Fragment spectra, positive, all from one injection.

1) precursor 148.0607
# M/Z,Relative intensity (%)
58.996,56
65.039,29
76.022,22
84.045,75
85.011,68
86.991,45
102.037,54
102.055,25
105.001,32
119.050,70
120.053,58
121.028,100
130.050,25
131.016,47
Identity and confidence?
Ion formula probably C5H10NO4+. Some main peaks are unassigned, so the spectrum may be mixed.

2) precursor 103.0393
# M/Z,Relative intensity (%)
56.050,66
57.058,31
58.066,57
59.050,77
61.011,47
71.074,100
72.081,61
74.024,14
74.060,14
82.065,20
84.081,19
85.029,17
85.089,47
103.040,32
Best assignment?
Mass differences fit H2O to 85.029, CO2 to 59.050. Small ions: 85.029 C4H5O2+, 74.024 C2H4NO2+, 59.050 C3H7O+.

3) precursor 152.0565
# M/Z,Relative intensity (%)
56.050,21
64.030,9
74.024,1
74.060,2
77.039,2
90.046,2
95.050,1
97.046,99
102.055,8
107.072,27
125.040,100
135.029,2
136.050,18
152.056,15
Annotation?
Ion formula C5H6N5O+; adduct and structure open. Some main peaks are unassigned, so the spectrum may be mixed.

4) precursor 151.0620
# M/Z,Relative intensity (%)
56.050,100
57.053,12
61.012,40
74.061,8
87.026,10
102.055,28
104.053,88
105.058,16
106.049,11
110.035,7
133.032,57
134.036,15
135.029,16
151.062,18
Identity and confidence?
Likely Methionine, CSCCC(N)C(=O)O (C5H11NO2S, [M+H]+). Likely class: Carboxylic acids and derivatives. The selected precursor is its M+1 isotope peak. (p = 0.81).

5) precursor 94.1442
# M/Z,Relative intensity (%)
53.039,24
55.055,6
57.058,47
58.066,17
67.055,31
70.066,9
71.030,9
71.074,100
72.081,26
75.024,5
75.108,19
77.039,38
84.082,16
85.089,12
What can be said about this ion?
No confident match or formula.

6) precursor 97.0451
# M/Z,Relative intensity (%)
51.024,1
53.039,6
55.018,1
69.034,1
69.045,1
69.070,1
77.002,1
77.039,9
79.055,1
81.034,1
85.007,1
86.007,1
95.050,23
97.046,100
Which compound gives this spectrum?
Mass differences fit HF to 77.039. Small ions: 77.039 C6H5+.

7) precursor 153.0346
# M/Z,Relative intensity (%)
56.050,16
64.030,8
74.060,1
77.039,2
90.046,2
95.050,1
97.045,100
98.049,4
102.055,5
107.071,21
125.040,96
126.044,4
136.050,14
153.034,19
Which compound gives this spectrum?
Ion C8H6FO2+, likely [M+H]+ of C8H5FO2; structure open. (p = 0.70).
Fragment ions: 97.045: C6H6F+ (C2O2 lost) | 125.040: C7H6FO+ (CO lost) | 153.034: C8H6FO2+ (precursor)

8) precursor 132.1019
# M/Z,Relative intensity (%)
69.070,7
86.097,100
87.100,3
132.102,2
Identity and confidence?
Tentatively Leucine, CC(C)CC(N)C(=O)O or a related isomer (C6H13NO2, [M+H]+). Likely class: Carboxylic acids and derivatives. (p = 0.56).
Candidates for C6H13NO2 [M+H]+, with the chance of each: 0.56 Leucine, CC(C)CC(N)C(=O)O | 0.08 Isoleucine, CCC(C)C(N)C(=O)O | 0.36 not listed
Fragment ions: 69.070: C5H9+ (CH5NO2 lost) | 86.097: C5H12N+ (CH2O2 lost) | 132.102: C6H14NO2+ (precursor)

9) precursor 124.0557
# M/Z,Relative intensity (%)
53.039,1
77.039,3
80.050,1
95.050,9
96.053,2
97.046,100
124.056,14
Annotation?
Formula candidates: C7H7FN+, score 0.19. Mass differences fit HCN to 97.046.

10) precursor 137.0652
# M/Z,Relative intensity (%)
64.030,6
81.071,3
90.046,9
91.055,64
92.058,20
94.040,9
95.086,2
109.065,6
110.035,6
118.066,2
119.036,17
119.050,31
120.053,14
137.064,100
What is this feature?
Ion formula C5H6N5+; adduct and structure open. The selected precursor is its M+1 isotope peak.

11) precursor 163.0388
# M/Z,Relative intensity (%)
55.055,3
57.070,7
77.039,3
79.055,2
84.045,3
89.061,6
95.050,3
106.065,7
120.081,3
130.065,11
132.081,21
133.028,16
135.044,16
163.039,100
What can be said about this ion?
Mass differences fit CO to 135.044, CH2O to 133.028, C3H2O3 to 77.039. Small ions: 95.050 C6H7O+, 79.055 C6H7+, 77.039 C6H5+, 55.055 C4H7+.

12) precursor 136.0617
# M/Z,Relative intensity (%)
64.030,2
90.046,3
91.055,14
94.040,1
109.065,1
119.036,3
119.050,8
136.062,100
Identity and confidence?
Ion formula C5H6N5+; adduct and structure open. Possibly formed in the source.

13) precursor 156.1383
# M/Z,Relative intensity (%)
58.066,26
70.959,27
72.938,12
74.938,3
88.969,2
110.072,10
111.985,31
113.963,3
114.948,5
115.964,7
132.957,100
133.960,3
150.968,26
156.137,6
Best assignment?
Ion formula C9H18NO+; adduct and structure open. Some main peaks are unassigned, so the spectrum may be mixed.

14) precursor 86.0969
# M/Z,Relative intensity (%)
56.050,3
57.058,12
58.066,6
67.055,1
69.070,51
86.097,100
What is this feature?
Mass differences fit NH3 to 69.070, C2H4 to 58.066. Small ions: 69.070 C5H9+, 56.050 C3H6N+.

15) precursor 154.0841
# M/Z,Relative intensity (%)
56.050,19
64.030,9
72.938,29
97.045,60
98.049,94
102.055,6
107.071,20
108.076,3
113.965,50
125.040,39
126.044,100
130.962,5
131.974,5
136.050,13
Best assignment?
Ion formula probably C6H13NNaO2+. This ion alone may not settle the call. Some main peaks are unassigned, so the spectrum may be mixed.

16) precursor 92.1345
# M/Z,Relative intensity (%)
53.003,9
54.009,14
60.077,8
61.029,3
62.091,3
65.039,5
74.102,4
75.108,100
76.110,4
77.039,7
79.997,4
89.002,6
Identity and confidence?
Mass differences fit NH3 to 75.108.

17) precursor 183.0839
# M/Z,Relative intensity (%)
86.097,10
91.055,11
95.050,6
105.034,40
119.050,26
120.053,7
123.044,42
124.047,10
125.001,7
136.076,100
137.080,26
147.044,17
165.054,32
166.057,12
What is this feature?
Likely Tyrosine, NC(Cc1ccc(O)cc1)C(=O)O (C9H11NO3, [M+H]+). The selected precursor is its M+1 isotope peak. (p = 0.85).

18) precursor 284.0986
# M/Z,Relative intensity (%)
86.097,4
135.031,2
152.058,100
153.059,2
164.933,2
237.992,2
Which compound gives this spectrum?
Tentatively Guanosine, Nc1nc2c(ncn2C2OC(CO)C(O)C2O)c(=O)[nH]1 or a related isomer (C10H13N5O5, [M+H]+). Likely class: Purine nucleosides. (p = 0.51).
Candidates for C10H13N5O5 [M+H]+, with the chance of each: 0.23 Guanosine, Nc1nc2c(ncn2C2OC(CO)C(O)C2O)c(=O)[nH]1 | 0.05 Nc1c2ncn(C3OC(CO)C(O)C3O)c2nc[n+]1[O-] | 0.03 Crotonoside, Nc1nc(O)nc2c1ncn2C1OC(CO)C(O)C1O | 0.69 not listed
Fragment ions: 152.058: C5H6N5O+

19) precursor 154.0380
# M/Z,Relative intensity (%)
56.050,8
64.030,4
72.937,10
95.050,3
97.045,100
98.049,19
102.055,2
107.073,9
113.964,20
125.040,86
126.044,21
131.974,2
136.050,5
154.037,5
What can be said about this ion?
Ion formula probably C8H6FO2+. The selected precursor is its M+1 isotope peak. (p = 0.75).

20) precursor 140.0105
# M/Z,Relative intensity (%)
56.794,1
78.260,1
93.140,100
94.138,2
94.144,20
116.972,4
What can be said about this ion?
Likely inorganic or metal-containing ion. A better scan would help confirm this. (p = 0.78).

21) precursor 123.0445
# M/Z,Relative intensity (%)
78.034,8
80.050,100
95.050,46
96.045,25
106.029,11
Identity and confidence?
Ion C7H7O2+, likely [M+H]+ of C7H6O2; structure open.

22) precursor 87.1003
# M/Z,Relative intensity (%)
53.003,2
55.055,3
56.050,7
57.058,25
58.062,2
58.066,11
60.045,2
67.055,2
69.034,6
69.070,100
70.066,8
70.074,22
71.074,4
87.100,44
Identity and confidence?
Not annotated.

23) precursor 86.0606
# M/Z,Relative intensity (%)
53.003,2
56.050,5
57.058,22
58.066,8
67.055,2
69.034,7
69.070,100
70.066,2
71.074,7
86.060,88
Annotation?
Small ions: 69.034 C4H5O+, 56.050 C3H6N+.

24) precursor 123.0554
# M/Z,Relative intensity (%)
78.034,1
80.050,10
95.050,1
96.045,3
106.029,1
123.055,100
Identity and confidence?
Likely Nicotinamide, NC(=O)c1cccnc1 (C6H6N2O, [M+H]+). Likely class: Pyridines and derivatives. (p = 0.89).
Candidates for C6H6N2O [M+H]+, with the chance of each: 0.89 Nicotinamide, NC(=O)c1cccnc1 | 0.11 not listed
Fragment ions: 78.034: C5H4N+ (CH3NO lost) | 80.050: C5H6N+ (HNCO lost) | 96.045: C5H6NO+ (HCN lost) | 106.029: C6H4NO+ (NH3 lost) | 123.055: C6H7N2O+ (precursor)

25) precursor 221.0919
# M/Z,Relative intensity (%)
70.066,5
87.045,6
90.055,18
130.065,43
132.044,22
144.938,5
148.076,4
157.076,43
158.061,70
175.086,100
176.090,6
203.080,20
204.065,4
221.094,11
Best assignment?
Ion formula probably C11H13N2O3+. The call may need more than this one scan. (p = 0.77).
Candidates for C11H12N2O3 [M+H]+, with the chance of each: 0.45 Oxindolylalanine, NC(CC1C(=O)Nc2ccccc21)C(=O)O | 0.03 O=C(O)C1CC2c3ccccc3NOC2N1 | 0.03 2-(3-amino-2-oxo-3,4-dihydro-1H-quinolin-4-yl)acetic acid, NC1C(=O)Nc2ccccc2C1CC(=O)O | 0.49 not listed
Fragment ions: 70.066: C4H8N+ | 87.045: C4H7O2+ | 90.055: C3H8NO2+ | 130.065: C9H8N+ (C2H5NO3 lost) | 132.044: C8H6NO+ (C3H7NO2 lost) | 148.076: C9H10NO+ (C2H3NO2 lost) | 157.076: C10H9N2+ (CH2O2 + H2O lost) | 158.061: C10H8NO+ (CH5NO2 lost) | 175.086: C10H11N2O+ (CH2O2 lost) | 204.065: C11H10NO3+ (NH3 lost) | 221.094: C11H13N2O3+ (precursor)

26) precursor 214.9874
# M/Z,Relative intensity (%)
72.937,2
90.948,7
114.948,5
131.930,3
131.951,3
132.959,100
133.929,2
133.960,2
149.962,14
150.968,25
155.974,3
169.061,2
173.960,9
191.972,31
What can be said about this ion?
Likely inorganic or metal-containing ion. (p = 0.80).

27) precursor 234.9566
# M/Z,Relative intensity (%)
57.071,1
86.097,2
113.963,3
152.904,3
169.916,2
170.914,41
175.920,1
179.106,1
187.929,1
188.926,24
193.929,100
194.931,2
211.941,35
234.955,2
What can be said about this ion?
Likely inorganic or metal-containing ion. (p = 0.80).

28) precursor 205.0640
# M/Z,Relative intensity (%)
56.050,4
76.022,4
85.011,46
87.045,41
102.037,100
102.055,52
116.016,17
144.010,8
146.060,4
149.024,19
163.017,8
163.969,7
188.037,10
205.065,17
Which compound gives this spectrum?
Ion C7H13N2O3S+, likely [M+H]+ of C7H12N2O3S; structure open. Likely class: Carboxylic acids and derivatives. (p = 0.75).
Candidates for C7H12N2O3S [M+H]+, with the chance of each: 0.24 2-[(2-methyl-1,3-thiazolidine-4-carbonyl)amino]acetic acid, CC1NC(C(=O)NCC(=O)O)CS1 | 0.04 C=CSCC(N)C(=O)NCC(=O)O (in silico) | 0.72 not listed
Fragment ions: 56.050: C3H6N+ | 76.022: C2H6NS+ | 85.011: C4H5S+ | 87.045: C4H7O2+ | 102.037: C4H8NS+ | 102.055: C4H8NO2+ | 116.016: C4H6NOS+ (C3H7NO2 lost) | 163.017: C4H7N2O3S+ (C3H6 lost) | 205.065: C7H13N2O3S+ (precursor)

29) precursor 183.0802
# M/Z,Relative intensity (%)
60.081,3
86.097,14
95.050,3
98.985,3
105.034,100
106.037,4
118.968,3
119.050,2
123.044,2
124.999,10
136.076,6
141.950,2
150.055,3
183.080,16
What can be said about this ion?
Mass differences fit C6H6 to 105.034. Small ions: 86.097 C5H12N+.

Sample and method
Study organism: Rattus norvegicus
Mass spectrometer: Thermo Q Exactive HF-X Orbitrap
Preparation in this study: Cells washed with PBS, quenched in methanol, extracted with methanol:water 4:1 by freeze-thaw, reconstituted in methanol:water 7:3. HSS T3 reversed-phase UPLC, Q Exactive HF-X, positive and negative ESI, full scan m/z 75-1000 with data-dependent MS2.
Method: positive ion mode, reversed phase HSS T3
This injection: chromatography: Reversed phase; ACQUITY UPLC HSS T3 (100 x 2.1mm,1.8um); material: Rat H9C2 cell line
Project: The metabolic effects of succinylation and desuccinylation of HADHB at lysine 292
